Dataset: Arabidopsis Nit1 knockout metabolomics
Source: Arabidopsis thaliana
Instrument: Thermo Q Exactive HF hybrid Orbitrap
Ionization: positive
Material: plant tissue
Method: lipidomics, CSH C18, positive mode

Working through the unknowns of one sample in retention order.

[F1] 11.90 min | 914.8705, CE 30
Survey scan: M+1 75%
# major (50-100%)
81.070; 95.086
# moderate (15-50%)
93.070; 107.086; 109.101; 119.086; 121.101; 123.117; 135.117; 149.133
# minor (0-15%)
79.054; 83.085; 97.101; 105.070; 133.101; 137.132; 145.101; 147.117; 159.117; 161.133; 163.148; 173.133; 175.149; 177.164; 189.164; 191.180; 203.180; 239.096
Small ions: 163.148 C12H19+, 161.133 C12H17+, 159.117 C12H15+, 149.133 C11H17+, 147.117 C11H15+, 137.132 C10H17+, 135.117 C10H15+, 133.101 C10H13+, 123.117 C9H15+, 119.086 C9H11+, 109.101 C8H13+, 107.086 C8H11+, 105.070 C8H9+, 97.101 C7H13+, 95.086 C7H11+, 93.070 C7H9+, 83.085 C6H11+, 81.070 C6H9+, 79.054 C6H7+.

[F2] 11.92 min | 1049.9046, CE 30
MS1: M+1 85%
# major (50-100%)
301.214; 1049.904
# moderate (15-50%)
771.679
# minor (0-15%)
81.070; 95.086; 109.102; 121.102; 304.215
Small ions: 95.086 C7H11+, 81.070 C6H9+.

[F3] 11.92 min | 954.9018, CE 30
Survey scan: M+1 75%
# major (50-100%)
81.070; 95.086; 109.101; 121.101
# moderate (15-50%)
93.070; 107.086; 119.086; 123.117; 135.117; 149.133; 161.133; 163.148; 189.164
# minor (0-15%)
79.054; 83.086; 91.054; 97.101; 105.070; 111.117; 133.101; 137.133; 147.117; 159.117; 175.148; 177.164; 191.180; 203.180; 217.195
Small ions: 163.148 C12H19+, 161.133 C12H17+, 159.117 C12H15+, 149.133 C11H17+, 147.117 C11H15+, 137.133 C10H17+, 135.117 C10H15+, 133.101 C10H13+, 123.117 C9H15+, 119.086 C9H11+, 111.117 C8H15+, 109.101 C8H13+, 107.086 C8H11+, 105.070 C8H9+, 97.101 C7H13+, 95.086 C7H11+, 93.070 C7H9+, 91.054 C7H7+, 83.086 C6H11+, 81.070 C6H9+, 79.054 C6H7+.

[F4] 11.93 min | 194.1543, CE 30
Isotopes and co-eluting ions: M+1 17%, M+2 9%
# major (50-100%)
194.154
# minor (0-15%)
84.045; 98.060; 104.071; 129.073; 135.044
The ion is C12H20NO+. A better scan would help confirm this.

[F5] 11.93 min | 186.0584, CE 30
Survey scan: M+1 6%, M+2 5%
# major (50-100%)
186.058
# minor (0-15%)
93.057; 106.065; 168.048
Ion formula probably C8H12NO2S+. The call may need more than this one scan. Estimated probability 0.81.
Annotated peaks: 93.057 = C6H7N+•; 106.065 = C7H8N+ (CH4O2S lost); 168.048 = C8H10NOS+ (H2O lost); 186.058 = C8H12NO2S+ (precursor)

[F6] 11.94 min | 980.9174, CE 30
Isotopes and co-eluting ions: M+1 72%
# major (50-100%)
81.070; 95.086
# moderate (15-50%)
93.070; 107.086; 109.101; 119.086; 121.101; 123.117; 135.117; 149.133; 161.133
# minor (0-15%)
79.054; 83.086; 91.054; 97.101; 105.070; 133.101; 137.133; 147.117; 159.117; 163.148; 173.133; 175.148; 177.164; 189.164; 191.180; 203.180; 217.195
Small ions: 163.148 C12H19+, 161.133 C12H17+, 159.117 C12H15+, 149.133 C11H17+, 147.117 C11H15+, 137.133 C10H17+, 135.117 C10H15+, 133.101 C10H13+, 123.117 C9H15+, 119.086 C9H11+, 109.101 C8H13+, 107.086 C8H11+, 105.070 C8H9+, 97.101 C7H13+, 95.086 C7H11+, 93.070 C7H9+, 83.086 C6H11+, 81.070 C6H9+, 79.054 C6H7+.

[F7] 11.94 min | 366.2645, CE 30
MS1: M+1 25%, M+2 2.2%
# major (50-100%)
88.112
The ion is C21H36NO4+. A better scan would help confirm this. Estimated probability 0.97.
Annotated peaks: 88.112 = C5H14N+

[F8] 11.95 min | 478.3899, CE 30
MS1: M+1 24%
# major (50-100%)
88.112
Ion formula probably C29H52NO4+. Likely class: Steroids and steroid derivatives. Estimated probability 0.72.
Annotated peaks: 88.112 = C5H14N+

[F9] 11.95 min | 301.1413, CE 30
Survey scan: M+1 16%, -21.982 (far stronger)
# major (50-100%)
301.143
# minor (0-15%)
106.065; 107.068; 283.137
Ion formula probably C16H22NaO4+. A better scan would help confirm this.

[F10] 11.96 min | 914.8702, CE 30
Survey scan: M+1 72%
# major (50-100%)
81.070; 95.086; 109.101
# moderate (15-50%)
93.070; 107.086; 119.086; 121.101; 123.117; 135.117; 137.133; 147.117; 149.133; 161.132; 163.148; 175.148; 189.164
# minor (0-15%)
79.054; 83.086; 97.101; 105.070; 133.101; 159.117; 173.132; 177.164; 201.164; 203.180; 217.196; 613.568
Small ions: 173.132 C13H17+, 163.148 C12H19+, 161.132 C12H17+, 159.117 C12H15+, 149.133 C11H17+, 147.117 C11H15+, 137.133 C10H17+, 135.117 C10H15+, 133.101 C10H13+, 123.117 C9H15+, 119.086 C9H11+, 109.101 C8H13+, 107.086 C8H11+, 105.070 C8H9+, 97.101 C7H13+, 95.086 C7H11+, 93.070 C7H9+, 83.086 C6H11+, 81.070 C6H9+, 79.054 C6H7+.

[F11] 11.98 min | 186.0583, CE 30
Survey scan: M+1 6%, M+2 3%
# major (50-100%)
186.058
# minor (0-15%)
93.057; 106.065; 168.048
Ion formula probably C8H12NO2S+. The call may need more than this one scan. Estimated probability 0.73.
Annotated peaks: 93.057 = C6H7N+•; 106.065 = C7H8N+ (CH4O2S lost); 168.048 = C8H10NOS+ (H2O lost); 186.058 = C8H12NO2S+ (precursor)

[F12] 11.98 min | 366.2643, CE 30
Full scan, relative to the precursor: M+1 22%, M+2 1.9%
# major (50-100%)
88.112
The ion is C21H36NO4+. A better scan would help confirm this. Estimated probability 0.91.
Annotated peaks: 88.112 = C5H14N+

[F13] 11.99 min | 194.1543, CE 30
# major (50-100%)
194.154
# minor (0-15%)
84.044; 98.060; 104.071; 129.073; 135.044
The ion is C12H20NO+. A better scan would help confirm this.

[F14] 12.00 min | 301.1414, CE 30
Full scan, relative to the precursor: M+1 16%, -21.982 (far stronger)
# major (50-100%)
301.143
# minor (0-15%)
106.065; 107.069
Ion formula probably C16H22NaO4+. A better scan would help confirm this.

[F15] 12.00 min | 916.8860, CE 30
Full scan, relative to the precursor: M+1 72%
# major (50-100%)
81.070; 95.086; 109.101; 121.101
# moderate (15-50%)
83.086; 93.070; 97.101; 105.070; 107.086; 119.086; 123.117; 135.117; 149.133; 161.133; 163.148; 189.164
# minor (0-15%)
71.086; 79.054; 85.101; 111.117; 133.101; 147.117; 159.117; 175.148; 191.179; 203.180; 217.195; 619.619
Small ions: 163.148 C12H19+, 161.133 C12H17+, 159.117 C12H15+, 149.133 C11H17+, 147.117 C11H15+, 135.117 C10H15+, 133.101 C10H13+, 123.117 C9H15+, 119.086 C9H11+, 111.117 C8H15+, 109.101 C8H13+, 107.086 C8H11+, 105.070 C8H9+, 97.101 C7H13+, 95.086 C7H11+, 93.070 C7H9+, 85.101 C6H13+, 83.086 C6H11+, 81.070 C6H9+, 79.054 C6H7+, 71.086 C5H11+.

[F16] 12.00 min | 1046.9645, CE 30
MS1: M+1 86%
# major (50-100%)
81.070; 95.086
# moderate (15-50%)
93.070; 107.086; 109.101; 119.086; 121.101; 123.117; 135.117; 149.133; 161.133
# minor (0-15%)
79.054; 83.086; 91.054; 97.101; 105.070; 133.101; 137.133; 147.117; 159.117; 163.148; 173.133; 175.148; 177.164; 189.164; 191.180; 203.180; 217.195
Small ions: 173.133 C13H17+, 163.148 C12H19+, 161.133 C12H17+, 159.117 C12H15+, 149.133 C11H17+, 147.117 C11H15+, 137.133 C10H17+, 135.117 C10H15+, 133.101 C10H13+, 123.117 C9H15+, 119.086 C9H11+, 109.101 C8H13+, 107.086 C8H11+, 105.070 C8H9+, 97.101 C7H13+, 95.086 C7H11+, 93.070 C7H9+, 91.054 C7H7+, 83.086 C6H11+, 81.070 C6H9+, 79.054 C6H7+.

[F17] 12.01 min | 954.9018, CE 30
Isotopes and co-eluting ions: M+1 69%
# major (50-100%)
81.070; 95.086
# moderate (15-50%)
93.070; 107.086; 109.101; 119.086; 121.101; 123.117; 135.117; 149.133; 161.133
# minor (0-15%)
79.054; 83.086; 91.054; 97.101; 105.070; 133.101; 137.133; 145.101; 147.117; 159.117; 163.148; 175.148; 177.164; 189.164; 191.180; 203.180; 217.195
Small ions: 163.148 C12H19+, 161.133 C12H17+, 159.117 C12H15+, 149.133 C11H17+, 147.117 C11H15+, 137.133 C10H17+, 135.117 C10H15+, 133.101 C10H13+, 123.117 C9H15+, 119.086 C9H11+, 109.101 C8H13+, 107.086 C8H11+, 105.070 C8H9+, 97.101 C7H13+, 95.086 C7H11+, 93.070 C7H9+, 83.086 C6H11+, 81.070 C6H9+, 79.054 C6H7+.

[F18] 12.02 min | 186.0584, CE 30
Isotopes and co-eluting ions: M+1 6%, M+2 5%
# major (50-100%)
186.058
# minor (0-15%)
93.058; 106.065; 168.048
Ion formula probably C8H12NO2S+. The call may need more than this one scan. Estimated probability 0.73.
Annotated peaks: 93.058 = C6H7N+•; 106.065 = C7H8N+ (CH4O2S lost); 168.048 = C8H10NOS+ (H2O lost); 186.058 = C8H12NO2S+ (precursor)

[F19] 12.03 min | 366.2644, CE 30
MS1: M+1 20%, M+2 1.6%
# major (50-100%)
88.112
Ion formula probably C21H36NO4+. Estimated probability 0.81.
Annotated peaks: 88.112 = C5H14N+
